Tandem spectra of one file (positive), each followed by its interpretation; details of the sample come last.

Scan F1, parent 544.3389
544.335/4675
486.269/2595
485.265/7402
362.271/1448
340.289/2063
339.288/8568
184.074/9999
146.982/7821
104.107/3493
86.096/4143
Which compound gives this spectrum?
Tentatively the lipid LPC 20:4 (C28H50NO7P, [M+H]+). RT 410 s.

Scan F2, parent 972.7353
955.741/1608
954.725/3764 C54H100NO12+ (loss of H2O)
633.640/930
632.633/2445 C42H82NO2+
631.621/4443
630.619/9999 C42H80NO2+
614.620/953
612.607/1538 C42H78NO+
265.272/1894
264.270/2055
Identity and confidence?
Likely the lipid Hex2Cer 42:2;O2 (C54H101NO13, [M+H]+). (p = 0.80). RT 495 s.

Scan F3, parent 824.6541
648.618/1097 C46H80O+•
646.604/1144
630.616/642 C42H80NO2+
628.605/970 C42H78NO2+
625.511/595
494.560/836
482.531/676 C32H68NO+
264.271/742
185.077/1103
184.074/9999
Identity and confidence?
Likely formula C48H90NO7P ([M+H]+, ion C48H91NO7P+). Class: Glycerophospholipids. (p = 0.74). RT 578 s.

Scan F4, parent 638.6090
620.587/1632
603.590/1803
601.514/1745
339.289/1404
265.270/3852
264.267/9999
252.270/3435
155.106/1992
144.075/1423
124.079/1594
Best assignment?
Best ion formula, uncertain: C40H80NO4+. Some main peaks are unassigned, so the spectrum may be mixed. RT 581 s.

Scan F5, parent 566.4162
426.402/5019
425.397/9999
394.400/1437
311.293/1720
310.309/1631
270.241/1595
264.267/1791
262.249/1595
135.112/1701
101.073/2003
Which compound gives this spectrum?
Best ion formula, uncertain: C31H56N3O6+. RT 585 s.

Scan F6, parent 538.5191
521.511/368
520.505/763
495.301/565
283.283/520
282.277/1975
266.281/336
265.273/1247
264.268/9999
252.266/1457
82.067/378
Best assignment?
Candidate ion formulas, none certain: C34H68NO3+ (score 0.41, explains 20%). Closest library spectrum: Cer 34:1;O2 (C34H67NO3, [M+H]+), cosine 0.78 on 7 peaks; too weak to name it. RT 597 s.

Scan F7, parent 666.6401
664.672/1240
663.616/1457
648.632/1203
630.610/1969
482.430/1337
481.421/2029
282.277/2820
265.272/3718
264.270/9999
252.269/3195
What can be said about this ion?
Likely the lipid Cer 42:1;O3 (C42H83NO4, [M+H]+). RT 611 s.

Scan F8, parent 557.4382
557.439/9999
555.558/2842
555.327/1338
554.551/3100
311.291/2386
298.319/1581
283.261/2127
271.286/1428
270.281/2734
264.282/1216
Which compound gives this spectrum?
No confident match or formula. RT 618 s.

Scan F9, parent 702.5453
605.537/770
563.508/1009
364.262/704 C18H39NO4P+
339.291/1504 C21H39O3+
337.272/1234
325.276/680 C20H37O3+
279.266/704
266.282/644
185.073/809
184.073/9999
What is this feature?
Best ion formula, uncertain: C39H77NO7P+. Class: Glycerophospholipids. (p = 0.74). RT 629 s.

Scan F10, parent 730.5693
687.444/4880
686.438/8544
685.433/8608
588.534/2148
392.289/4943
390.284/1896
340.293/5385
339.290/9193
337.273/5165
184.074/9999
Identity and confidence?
Unknown. RT 715 s.

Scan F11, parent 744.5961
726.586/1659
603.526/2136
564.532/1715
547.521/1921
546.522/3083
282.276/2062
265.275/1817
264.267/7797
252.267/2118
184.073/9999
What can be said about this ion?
Neutral losses: H2O to 726.586, C6H12O6 to 564.532. RT 738 s.

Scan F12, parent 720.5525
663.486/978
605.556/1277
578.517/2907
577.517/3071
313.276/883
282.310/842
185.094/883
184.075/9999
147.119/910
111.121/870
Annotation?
Best ion formula, uncertain: C39H79NO8P+. RT 738 s.

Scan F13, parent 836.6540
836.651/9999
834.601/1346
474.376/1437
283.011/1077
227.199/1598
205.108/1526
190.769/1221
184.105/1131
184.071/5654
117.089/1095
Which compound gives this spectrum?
Best ion formula, uncertain: C49H91NO7P+. RT 762 s.

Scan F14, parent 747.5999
607.550/627
605.548/1496
604.539/1669
603.534/2452
326.271/635 C19H36NO3+
264.271/651
186.078/799
185.076/768
184.074/9999
104.853/619
Best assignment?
Likely the lipid SM 36:1;O3 (C41H83N2O7P, [M+H]+). (p = 0.74). RT 796 s.

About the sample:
Organism: Homo sapiens sputum microbiota with fermented food microbes
MS platform: maXis
Material: cystic fibrosis sputum
Treatment: co-culture with fermented food FF5
Project: CF Sputum vs. Food
